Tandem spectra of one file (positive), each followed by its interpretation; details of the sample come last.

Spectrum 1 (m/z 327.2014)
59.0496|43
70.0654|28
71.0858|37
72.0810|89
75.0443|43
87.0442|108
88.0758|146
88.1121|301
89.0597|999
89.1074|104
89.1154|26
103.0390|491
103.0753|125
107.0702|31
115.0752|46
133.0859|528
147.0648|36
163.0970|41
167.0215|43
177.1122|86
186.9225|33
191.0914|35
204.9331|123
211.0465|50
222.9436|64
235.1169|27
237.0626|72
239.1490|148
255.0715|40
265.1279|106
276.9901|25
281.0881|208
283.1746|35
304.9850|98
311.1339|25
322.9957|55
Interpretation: [M+H]+ of C14H30O8, probably heptaethylene glycol, OCCOCCOCCOCCOCCOCCOCCO. Likely class: Organooxygen compounds. (p = 0.89). RT = 43 s.
Possible structures for C14H30O8 [M+H]+ (probability): heptaethylene glycol, OCCOCCOCCOCCOCCOCCOCCO (89%); something else (11%)
Fragment ions: 265.1279 = C11H21O7+; 239.1490 = C10H23O6+ (*OCCOCCOCCOCCOCCO); 177.1122 = C8H17O4+ (*CCOCCOCCOCCO); 163.0970 = C7H15O4+ (*COCCOCCOCCO); 115.0752 = C6H11O2+; 103.0753 = C5H11O2+; 103.0390 = C4H7O3+; 89.0597 = C4H9O2+ (*CCOCCO); 87.0442 = C4H7O2+; 75.0443 = C3H7O2+; 59.0496 = C3H7O+

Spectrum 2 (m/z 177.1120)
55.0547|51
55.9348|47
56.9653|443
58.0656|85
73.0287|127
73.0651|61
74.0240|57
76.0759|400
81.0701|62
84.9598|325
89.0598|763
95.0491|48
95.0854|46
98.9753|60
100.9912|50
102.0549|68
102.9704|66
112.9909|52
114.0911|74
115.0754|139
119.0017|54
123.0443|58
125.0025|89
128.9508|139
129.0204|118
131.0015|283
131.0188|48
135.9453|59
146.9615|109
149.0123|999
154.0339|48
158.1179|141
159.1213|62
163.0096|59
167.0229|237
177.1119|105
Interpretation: Ion formula probably C8H17O4+. A better scan would help confirm this. Much of the strong signal is not assigned to this ion. RT = 43 s

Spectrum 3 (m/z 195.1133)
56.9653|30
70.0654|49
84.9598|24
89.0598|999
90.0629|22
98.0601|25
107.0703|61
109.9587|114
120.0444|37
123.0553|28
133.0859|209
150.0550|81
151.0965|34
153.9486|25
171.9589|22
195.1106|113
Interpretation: Ion formula probably C10H15N2O2+. (p = 0.88). RT = 43 s.
Possible structures for C10H14N2O2 [M+H]+ (probability): O=C1C2CCCN2C(=O)C2CCCN12 (17%); something else (83%)
Fragment ions: 195.1106 = C10H15N2O2+ (precursor); 150.0550 = C8H8NO2+; 70.0654 = C4H8N+

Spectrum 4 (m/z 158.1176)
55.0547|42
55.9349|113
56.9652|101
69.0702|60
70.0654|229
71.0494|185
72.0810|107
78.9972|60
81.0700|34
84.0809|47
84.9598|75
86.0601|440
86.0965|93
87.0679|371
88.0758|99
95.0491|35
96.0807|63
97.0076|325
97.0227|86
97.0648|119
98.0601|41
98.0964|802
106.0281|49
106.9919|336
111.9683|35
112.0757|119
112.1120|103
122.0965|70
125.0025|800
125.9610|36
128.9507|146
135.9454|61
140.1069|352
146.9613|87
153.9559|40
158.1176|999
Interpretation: Likely formula C8H15NO2 ([M+H]+, ion C8H16NO2+). (p = 0.75). RT = 44 s.
Fragment ions: 158.1176 = C8H16NO2+ (precursor); 140.1069 = C8H14NO+; 122.0965 = C8H12N+; 112.1120 = C7H14N+; 112.0757 = C6H10NO+; 98.0964 = C6H12N+; 98.0601 = C5H8NO+; 97.0648 = C6H9O+; 96.0807 = C6H10N+; 95.0491 = C6H7O+; 88.0758 = C4H10NO+; 86.0965 = C5H12N+; 86.0601 = C4H8NO+; 84.0809 = C5H10N+; 81.0700 = C6H9+; 72.0810 = C4H10N+; 71.0494 = C4H7O+; 70.0654 = C4H8N+; 69.0702 = C5H9+; 55.0547 = C4H7+

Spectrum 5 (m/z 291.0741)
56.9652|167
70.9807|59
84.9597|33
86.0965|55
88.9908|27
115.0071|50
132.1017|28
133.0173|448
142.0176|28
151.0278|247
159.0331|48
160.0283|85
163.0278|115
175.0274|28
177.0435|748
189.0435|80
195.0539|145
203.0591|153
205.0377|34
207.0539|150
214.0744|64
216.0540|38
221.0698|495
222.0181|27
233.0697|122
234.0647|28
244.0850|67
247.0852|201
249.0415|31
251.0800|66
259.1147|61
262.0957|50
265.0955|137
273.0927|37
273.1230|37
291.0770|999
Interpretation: Probably not a sample metabolite as such: calcium adduct ion, CaC8H20O7Na+. (p = 0.58). RT = 44 s

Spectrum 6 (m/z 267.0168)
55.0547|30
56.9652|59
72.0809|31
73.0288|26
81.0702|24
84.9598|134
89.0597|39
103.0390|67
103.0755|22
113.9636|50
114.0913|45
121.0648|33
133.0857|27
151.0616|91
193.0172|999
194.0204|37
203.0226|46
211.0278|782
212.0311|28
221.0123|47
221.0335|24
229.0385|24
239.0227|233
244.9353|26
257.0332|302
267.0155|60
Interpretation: Likely metal adduct ion. (p = 0.89). RT = 45 s

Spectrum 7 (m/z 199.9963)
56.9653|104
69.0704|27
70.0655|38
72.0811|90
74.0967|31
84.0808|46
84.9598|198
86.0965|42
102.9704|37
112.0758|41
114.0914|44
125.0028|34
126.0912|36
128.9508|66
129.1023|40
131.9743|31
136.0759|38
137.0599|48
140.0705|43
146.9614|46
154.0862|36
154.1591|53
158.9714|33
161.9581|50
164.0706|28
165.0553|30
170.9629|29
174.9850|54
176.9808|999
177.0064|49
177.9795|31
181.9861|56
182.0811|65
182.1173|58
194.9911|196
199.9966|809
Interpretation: Likely inorganic or metal-containing ion. (p = 0.80). RT = 45 s

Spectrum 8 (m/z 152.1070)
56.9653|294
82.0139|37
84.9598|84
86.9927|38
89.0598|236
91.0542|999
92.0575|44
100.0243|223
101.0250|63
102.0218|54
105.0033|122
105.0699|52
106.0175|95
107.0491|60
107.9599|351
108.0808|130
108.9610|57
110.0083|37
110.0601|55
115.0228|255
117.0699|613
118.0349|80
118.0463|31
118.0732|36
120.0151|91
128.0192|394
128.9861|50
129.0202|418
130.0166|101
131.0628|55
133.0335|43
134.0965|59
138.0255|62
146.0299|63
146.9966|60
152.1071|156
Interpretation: Likely formula C9H13NO ([M+H]+, ion C9H14NO+). Much of the strong signal is not assigned to this ion. RT = 45 s

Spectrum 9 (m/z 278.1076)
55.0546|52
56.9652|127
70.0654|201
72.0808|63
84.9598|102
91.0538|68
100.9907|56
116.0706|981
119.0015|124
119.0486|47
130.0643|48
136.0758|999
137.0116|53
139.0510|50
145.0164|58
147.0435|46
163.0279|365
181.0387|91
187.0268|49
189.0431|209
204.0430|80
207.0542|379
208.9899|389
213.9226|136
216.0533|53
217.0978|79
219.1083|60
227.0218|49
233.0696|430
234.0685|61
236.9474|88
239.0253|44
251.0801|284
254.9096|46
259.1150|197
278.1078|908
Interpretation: Small ions: 116.0706 C5H10NO2+, 72.0808 C4H10N+, 70.0654 C4H8N+, 55.0546 C4H7+. RT = 46 s

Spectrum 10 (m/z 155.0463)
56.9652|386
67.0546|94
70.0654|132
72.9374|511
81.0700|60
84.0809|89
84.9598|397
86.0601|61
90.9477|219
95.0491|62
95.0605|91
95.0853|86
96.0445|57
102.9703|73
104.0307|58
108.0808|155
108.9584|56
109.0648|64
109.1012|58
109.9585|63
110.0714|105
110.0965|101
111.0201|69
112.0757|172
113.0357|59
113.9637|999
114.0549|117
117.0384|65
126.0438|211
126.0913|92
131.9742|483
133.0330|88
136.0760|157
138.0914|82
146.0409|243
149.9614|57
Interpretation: Small ions: 96.0445 C5H6NO+, 95.0605 C5H7N2+, 67.0546 C5H7+. RT = 48 s

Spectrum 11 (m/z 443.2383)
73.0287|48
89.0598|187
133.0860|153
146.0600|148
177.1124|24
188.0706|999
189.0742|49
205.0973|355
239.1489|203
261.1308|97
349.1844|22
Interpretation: Small ions: 89.0598 C4H9O2+. RT = 48 s

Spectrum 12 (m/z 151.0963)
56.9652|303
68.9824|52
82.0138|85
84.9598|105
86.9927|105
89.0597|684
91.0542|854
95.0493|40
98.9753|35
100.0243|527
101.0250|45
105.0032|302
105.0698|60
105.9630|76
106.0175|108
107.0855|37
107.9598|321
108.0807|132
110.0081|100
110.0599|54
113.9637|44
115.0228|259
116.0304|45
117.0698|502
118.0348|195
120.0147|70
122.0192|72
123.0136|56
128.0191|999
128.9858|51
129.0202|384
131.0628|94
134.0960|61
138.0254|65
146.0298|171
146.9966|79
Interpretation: Ion formula probably C6H15O4+. Much of the strong signal is not assigned to this ion. RT = 48 s

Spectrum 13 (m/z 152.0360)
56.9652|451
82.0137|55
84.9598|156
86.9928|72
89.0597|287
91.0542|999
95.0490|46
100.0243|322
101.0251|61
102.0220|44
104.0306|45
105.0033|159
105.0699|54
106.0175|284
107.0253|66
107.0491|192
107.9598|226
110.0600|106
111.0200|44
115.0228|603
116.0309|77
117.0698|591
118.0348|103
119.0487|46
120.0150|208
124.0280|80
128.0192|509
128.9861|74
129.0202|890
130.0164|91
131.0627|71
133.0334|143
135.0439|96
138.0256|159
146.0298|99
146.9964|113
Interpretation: Small ions: 89.0597 C4H9O2+. RT = 51 s

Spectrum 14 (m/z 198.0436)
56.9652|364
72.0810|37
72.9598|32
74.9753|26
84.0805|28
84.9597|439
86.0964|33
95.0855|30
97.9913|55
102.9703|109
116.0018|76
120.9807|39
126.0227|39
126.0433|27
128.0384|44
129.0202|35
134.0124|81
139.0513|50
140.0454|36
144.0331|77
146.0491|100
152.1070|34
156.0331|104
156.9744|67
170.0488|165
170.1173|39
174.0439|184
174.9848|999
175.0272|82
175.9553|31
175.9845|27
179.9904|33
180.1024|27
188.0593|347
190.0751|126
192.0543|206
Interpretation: Probably not a sample metabolite as such: calcium adduct ion, CaC7H12NO3+. (p = 0.57). RT = 52 s

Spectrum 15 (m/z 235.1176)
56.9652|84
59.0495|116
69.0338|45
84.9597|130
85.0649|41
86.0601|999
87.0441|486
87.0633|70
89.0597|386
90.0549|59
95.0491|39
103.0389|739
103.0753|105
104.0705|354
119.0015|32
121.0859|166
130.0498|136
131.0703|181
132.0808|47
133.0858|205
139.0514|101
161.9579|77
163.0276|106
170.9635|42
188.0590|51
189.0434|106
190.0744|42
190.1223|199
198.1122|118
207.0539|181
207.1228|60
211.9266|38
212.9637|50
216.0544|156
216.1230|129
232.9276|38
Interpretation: Ion formula probably C10H19O6+. RT = 53 s

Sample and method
Species: Homo sapiens
MS platform: Q Exactive
Study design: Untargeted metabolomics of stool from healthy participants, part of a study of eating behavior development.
Extract: ethanol-water (9:1)
Material: stool
Clinical group: healthy
Method: C18 RP-UHPLC, Q Exactive, positive mode
Title: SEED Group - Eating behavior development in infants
Tags: Metabolomics
